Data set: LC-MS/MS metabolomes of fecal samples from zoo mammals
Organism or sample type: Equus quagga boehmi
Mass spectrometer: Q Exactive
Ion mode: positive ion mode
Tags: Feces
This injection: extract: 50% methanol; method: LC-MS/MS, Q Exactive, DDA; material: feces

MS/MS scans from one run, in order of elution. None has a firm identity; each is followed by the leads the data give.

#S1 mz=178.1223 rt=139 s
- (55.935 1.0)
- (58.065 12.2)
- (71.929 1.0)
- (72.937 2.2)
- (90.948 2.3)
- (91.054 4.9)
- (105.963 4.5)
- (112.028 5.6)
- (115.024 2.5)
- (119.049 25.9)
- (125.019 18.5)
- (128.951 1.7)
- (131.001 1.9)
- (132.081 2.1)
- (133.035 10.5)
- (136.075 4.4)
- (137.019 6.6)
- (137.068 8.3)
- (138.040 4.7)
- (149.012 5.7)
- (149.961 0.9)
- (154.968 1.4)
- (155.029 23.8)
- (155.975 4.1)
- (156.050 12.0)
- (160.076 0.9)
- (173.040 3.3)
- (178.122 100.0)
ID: Ion formula probably C11H16NO+.

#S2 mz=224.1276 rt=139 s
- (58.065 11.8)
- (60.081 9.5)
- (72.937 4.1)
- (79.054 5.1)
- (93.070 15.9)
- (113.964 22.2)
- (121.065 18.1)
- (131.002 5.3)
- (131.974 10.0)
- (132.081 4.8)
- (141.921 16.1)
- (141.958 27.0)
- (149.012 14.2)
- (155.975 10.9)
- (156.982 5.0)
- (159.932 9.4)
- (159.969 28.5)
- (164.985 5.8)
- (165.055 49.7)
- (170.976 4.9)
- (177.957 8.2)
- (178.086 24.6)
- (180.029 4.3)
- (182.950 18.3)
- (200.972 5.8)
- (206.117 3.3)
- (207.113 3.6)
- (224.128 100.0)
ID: The ion is C12H18NO3+. This scan alone may not settle the call.

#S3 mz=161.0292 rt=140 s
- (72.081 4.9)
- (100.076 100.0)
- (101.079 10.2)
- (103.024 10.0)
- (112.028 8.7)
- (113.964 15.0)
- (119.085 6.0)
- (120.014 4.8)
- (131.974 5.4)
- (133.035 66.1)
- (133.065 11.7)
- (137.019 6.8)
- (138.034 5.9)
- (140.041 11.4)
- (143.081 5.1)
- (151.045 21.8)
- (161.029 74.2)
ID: Losses from the precursor: CO to 133.035.

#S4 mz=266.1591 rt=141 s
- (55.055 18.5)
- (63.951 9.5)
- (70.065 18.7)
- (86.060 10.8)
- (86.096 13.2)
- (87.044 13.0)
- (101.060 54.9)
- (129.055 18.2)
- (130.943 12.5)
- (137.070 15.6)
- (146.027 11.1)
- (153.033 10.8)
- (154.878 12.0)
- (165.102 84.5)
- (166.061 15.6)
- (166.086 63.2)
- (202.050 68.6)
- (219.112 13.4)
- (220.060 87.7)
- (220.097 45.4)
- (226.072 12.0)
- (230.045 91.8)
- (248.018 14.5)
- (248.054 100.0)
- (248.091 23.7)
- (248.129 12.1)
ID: Losses from the precursor: C6H12O6 to 86.096. Small ions: 101.060 C5H9O2+, 87.044 C4H7O2+, 86.096 C5H12N+, 86.060 C4H8NO+, 70.065 C4H8N+, 55.055 C4H7+. Often a marker: 70.065 (proline immonium); isomers are possible.

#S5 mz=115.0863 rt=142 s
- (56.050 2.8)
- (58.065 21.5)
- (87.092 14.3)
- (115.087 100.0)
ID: Tentatively 1,3-Dimethyl-2-imidazolidinone, CN1CCN(C)C1=O (C5H10N2O, [M+H]+).
Annotated peaks: 56.050 = C3H6N+ (C2H5NO lost); 58.065 = C3H8N+ (C2H3NO lost); 87.092 = C4H11N2+ (CO lost); 115.087 = C5H11N2O+ (precursor)
Ranked candidates for C5H10N2O [M+H]+: 1,3-Dimethyl-2-imidazolidinone, CN1CCN(C)C1=O: 0.68; 1-methylpiperazin-2-one, CN1CCNCC1=O: 0.07; none of these: 0.25

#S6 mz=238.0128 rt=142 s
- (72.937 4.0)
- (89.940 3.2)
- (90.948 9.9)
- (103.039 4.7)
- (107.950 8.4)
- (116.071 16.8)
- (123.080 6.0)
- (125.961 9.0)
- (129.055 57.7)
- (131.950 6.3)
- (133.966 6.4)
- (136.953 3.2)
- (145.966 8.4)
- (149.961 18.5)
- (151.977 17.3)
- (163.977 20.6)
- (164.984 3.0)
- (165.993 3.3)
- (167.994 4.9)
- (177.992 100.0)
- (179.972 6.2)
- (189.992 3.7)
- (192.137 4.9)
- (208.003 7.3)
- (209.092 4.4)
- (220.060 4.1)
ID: Likely inorganic or metal-containing ion.

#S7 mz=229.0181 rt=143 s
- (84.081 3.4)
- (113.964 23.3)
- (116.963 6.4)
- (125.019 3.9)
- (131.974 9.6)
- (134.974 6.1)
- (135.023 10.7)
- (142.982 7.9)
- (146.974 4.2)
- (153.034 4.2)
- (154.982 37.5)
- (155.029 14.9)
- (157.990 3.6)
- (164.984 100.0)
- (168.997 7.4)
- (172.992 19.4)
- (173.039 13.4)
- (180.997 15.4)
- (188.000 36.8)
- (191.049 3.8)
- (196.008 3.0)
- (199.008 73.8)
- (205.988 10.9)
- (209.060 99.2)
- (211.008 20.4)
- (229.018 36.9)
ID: Likely iron adduct ion: FeC5H17O4S+. This scan alone may not settle the call.

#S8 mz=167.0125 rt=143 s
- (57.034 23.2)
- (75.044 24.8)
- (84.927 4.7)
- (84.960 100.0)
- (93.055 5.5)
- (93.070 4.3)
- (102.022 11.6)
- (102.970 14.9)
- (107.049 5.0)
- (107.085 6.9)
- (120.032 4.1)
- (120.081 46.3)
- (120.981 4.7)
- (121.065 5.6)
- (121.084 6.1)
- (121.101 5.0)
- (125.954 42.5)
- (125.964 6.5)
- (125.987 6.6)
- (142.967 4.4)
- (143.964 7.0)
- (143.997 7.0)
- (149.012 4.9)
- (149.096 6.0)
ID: Likely calcium adduct ion: CaC5H7N2O2+. This scan alone may not settle the call.

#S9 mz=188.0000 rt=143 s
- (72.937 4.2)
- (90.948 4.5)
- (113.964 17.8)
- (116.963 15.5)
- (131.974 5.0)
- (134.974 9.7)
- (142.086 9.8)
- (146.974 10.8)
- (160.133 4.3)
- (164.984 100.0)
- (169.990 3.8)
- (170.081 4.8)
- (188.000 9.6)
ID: Likely inorganic or metal-containing ion.

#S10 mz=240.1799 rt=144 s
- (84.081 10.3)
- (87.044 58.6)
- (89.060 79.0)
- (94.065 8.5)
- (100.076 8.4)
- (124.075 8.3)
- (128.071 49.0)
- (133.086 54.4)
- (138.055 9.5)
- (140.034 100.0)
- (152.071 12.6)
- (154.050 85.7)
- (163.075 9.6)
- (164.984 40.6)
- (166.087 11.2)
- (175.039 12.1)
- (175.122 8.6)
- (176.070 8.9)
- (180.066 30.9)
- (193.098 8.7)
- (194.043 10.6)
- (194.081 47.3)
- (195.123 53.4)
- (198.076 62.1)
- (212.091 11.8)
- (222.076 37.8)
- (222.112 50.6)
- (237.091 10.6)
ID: The ion is C10H26NO5+. This scan alone may not settle the call. Much of the strong signal is not assigned to this ion.

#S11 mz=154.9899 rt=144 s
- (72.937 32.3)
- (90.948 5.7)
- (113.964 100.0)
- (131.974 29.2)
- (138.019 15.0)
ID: Likely inorganic or metal-containing ion.

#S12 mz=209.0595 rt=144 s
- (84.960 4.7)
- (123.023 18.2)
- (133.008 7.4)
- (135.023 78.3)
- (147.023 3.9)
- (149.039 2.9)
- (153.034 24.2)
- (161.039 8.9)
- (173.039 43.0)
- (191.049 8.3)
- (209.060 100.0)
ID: Losses from the precursor: H2O to 191.049, 2 H2O to 173.039. Formula candidates: C14H9O2+ 0.78.

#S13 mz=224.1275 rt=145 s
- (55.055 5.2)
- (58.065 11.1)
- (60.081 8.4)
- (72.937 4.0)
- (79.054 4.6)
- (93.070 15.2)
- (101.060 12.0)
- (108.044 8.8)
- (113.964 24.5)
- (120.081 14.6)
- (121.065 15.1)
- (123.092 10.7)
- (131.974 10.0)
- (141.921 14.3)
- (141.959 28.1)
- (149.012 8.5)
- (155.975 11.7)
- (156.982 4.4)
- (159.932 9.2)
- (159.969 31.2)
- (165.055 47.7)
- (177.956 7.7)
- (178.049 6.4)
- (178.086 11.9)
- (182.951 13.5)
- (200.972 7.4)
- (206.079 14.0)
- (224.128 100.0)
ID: Ion formula probably C12H18NO3+. This scan alone may not settle the call.

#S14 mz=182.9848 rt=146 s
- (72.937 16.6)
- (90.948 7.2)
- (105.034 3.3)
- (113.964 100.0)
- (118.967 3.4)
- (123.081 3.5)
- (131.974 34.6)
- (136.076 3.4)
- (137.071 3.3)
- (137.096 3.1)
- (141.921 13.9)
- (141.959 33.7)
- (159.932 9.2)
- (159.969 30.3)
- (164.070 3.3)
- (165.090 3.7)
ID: Likely inorganic or metal-containing ion.

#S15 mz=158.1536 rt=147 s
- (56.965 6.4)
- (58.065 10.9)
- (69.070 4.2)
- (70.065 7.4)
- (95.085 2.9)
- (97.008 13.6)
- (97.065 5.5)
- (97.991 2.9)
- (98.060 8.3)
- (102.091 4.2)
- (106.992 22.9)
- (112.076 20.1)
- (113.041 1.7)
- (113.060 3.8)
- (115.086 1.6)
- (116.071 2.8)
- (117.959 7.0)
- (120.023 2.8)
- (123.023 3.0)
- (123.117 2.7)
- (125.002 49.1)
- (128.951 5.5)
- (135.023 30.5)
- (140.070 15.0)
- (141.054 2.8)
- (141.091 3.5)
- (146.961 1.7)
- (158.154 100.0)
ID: Ion formula probably C9H20NO+. May be an in-source fragment. Much of the strong signal is not assigned to this ion.
